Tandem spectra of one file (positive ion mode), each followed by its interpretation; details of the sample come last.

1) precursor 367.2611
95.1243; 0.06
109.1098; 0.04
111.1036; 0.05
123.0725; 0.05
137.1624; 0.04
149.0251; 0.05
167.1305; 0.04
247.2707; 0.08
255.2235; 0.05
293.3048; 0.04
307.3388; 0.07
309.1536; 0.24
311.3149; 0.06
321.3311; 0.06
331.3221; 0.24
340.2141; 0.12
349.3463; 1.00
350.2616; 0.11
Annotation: Ion formula probably C23H36NaO2+. Another ion of the same compound would help confirm this. Some main peaks are unassigned, so the spectrum may be mixed. It comes off at 33.9 min.

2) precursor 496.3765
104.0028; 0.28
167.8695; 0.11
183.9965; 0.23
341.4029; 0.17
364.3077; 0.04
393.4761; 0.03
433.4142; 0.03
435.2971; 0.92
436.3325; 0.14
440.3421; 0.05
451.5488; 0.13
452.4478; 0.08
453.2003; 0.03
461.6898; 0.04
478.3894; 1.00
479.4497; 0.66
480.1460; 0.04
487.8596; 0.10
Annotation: Ion formula C25H55NO6P+; adduct and structure open. This scan alone may not settle the call. Some main peaks are unassigned, so the spectrum may be mixed. It comes off at 23.8 min.

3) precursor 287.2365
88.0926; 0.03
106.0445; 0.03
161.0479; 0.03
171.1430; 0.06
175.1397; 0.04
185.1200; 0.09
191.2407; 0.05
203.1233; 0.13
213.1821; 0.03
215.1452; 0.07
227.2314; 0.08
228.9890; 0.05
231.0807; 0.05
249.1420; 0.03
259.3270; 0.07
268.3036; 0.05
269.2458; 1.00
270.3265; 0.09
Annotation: Ion formula C20H31O+; adduct and structure open. This scan alone may not settle the call. Some main peaks are unassigned, so the spectrum may be mixed. It comes off at 32.6 min.

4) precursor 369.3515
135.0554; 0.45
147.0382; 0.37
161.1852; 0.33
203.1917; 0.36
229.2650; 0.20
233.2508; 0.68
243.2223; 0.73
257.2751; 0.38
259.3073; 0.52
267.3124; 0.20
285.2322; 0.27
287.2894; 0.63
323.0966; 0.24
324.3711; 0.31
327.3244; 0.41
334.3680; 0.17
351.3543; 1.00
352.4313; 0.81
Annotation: Ion formula C27H45+; adduct and structure open. This scan alone may not settle the call. Some main peaks are unassigned, so the spectrum may be mixed. It comes off at 34.7 min.

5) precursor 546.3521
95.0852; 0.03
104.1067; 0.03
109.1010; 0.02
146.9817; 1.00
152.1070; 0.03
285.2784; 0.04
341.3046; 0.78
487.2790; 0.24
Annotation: Tentatively the lipid LPC 18:0 (C26H54NO7P, [M+Na]+). (p = 0.51). It comes off at 22.8 min.
Annotated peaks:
m/z 146.9817 C2H5NaO4P+
m/z 341.3046 C21H41O3+
m/z 487.2790 C23H45NaO7P+ (C3H9N lost)

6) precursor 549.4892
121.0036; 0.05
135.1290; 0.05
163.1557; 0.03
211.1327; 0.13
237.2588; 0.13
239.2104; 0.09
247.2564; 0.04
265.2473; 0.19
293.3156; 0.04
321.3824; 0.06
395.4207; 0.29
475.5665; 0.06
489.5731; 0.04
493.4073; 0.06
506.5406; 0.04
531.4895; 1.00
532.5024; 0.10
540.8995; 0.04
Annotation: Ion formula C35H65O4+; adduct and structure open. This scan alone may not settle the call. Some main peaks are unassigned, so the spectrum may be mixed. It comes off at 42.1 min.

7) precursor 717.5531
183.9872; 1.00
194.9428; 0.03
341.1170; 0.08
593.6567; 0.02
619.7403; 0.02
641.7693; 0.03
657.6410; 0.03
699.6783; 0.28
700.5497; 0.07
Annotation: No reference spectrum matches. Formula candidates: C39H78N2O7P+ (48% of fragment height). It comes off at 43.2 min.

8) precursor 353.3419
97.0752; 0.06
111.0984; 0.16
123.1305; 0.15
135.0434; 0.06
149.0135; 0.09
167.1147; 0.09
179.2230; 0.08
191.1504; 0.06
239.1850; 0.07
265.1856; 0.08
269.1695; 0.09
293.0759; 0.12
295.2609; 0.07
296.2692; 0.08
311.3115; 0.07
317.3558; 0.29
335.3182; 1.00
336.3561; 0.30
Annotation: Ion formula probably C23H45O2+. This scan alone may not settle the call. Some main peaks are unassigned, so the spectrum may be mixed. It comes off at 34.5 min.

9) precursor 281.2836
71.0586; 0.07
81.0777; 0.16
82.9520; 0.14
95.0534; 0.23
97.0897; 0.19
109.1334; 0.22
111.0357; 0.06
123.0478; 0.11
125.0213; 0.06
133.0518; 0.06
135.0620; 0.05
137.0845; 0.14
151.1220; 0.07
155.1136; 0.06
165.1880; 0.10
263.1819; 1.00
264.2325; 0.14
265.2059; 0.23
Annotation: Ion formula C19H37O+; adduct and structure open. This scan alone may not settle the call. Some main peaks are unassigned, so the spectrum may be mixed. It comes off at 27.7 min.

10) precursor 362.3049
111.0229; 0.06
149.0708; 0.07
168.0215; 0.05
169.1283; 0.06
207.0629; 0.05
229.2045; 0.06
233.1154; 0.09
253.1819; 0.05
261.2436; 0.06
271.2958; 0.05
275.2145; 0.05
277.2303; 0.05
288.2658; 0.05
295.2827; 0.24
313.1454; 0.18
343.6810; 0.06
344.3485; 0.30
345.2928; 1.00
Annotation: Ion formula probably C23H40NO2+. Some main peaks are unassigned, so the spectrum may be mixed. It comes off at 35.8 min.

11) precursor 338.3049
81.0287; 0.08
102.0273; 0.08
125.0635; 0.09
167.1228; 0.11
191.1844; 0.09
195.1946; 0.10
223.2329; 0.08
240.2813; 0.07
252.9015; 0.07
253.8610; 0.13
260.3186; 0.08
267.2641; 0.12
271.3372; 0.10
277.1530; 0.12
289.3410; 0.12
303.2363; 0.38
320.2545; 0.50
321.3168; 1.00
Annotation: Ion formula probably C21H40NO2+. Some main peaks are unassigned, so the spectrum may be mixed. It comes off at 36.4 min.

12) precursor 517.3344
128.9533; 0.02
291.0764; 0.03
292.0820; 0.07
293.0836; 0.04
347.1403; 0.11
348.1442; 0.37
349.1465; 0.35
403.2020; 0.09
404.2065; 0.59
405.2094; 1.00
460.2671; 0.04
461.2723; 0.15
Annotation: Ion formula probably C31H48O4P+. The selected precursor is its M+2 isotope peak. It comes off at 31.7 min.

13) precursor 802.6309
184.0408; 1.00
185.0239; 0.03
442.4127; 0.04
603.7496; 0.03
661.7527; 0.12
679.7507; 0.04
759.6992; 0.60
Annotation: Ion formula probably C45H89NO8P+. It comes off at 61.1 min.

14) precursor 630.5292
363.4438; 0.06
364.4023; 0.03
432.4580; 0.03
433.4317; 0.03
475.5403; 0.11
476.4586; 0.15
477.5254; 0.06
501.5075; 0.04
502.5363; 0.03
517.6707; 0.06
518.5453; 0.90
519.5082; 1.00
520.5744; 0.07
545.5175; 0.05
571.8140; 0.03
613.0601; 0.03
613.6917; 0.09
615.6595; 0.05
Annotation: Reads as inorganic or metal-containing ion. (p = 0.65). It comes off at 33.9 min.

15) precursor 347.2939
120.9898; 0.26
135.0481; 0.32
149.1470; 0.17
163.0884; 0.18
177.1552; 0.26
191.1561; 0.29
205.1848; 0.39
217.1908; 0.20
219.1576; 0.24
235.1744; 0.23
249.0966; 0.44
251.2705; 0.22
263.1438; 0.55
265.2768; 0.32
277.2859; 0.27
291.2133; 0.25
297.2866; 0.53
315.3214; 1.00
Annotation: Ion formula C23H39O2+; adduct and structure open. This scan alone may not settle the call. Some main peaks are unassigned, so the spectrum may be mixed. It comes off at 39.3 min.

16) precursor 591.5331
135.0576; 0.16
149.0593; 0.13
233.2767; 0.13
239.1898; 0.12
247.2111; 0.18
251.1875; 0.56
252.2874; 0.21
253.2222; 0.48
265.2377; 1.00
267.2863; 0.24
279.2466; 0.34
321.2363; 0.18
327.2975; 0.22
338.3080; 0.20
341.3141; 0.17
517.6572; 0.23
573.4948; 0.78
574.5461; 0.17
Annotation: Ion formula C38H71O4+; adduct and structure open. This scan alone may not settle the call. It comes off at 62.7 min.

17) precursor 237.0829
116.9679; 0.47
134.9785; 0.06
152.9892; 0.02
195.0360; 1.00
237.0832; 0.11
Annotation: Reads as calcium adduct ion (CaC8H21O3S+). (p = 0.93). It comes off at 47.2 min.

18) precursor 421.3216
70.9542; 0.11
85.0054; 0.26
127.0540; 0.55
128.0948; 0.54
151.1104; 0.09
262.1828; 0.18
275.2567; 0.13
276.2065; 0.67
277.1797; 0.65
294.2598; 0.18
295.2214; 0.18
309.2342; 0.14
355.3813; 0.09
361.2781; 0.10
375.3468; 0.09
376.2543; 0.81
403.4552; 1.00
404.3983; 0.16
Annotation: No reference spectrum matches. Formula: undetermined. Small ions: 127.0540 C10H7+. It comes off at 38.2 min.

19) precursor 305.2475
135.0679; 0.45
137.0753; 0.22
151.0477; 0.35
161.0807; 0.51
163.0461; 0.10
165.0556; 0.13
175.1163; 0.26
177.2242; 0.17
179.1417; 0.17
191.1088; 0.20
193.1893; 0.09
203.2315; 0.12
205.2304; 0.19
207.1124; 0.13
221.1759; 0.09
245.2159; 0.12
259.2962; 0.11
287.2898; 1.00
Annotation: Ion formula C20H33O2+; adduct and structure open. This scan alone may not settle the call. Some main peaks are unassigned, so the spectrum may be mixed. It comes off at 27.5 min.

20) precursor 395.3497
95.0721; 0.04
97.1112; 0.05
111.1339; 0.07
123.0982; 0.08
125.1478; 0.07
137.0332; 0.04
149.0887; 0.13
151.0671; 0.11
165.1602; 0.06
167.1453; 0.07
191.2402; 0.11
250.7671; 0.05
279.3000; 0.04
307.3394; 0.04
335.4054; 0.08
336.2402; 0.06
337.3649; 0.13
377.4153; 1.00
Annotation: Ion formula probably C25H47O3+. This scan alone may not settle the call. Some main peaks are unassigned, so the spectrum may be mixed. It comes off at 45.7 min.

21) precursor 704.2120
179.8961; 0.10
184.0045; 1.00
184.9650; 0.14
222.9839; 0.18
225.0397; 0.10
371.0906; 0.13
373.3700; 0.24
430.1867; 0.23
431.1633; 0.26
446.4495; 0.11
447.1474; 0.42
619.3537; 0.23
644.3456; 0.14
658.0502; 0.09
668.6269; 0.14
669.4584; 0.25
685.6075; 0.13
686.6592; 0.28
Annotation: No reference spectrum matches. Formula: undetermined. It comes off at 37.6 min.

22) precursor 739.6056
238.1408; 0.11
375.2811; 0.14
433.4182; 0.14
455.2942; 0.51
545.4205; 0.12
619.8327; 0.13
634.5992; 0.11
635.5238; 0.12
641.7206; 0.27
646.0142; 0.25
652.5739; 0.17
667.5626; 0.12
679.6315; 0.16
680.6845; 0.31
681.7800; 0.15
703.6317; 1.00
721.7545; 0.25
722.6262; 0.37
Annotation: Ion formula probably C42H84NaO8+. Another ion of the same compound would help confirm this. Some main peaks are unassigned, so the spectrum may be mixed. It comes off at 30.7 min.

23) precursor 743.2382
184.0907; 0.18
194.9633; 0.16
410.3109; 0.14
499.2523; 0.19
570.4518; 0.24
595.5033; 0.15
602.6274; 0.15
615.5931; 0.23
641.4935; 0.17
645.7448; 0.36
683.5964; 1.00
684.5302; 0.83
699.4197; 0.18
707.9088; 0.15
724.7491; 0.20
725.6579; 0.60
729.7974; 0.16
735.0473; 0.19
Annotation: Ion formula probably C33H43O19+. Some main peaks are unassigned, so the spectrum may be mixed. It comes off at 38.0 min.

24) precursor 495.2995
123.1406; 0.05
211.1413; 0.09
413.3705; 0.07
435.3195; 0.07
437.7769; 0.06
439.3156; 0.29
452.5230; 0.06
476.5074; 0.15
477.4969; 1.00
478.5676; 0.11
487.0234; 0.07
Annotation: Ion formula probably C29H45NaO3P+. Another ion of the same compound would help confirm this. It comes off at 36.8 min.

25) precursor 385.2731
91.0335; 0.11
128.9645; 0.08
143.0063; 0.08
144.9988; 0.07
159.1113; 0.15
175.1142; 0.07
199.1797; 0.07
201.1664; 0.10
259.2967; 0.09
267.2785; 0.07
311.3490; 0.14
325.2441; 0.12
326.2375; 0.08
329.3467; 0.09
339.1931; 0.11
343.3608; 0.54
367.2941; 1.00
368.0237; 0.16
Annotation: Ion formula C25H37O3+; adduct and structure open. This scan alone may not settle the call. Some main peaks are unassigned, so the spectrum may be mixed. It comes off at 35.7 min.

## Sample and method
Organism: Homo sapiens
Acquired on: LTQ Orbitrap Velos
Method: lipidomics, positive mode
Material: Calu-3 2B4 cells
Time: 0 hours
Treatment: mock infection
Study: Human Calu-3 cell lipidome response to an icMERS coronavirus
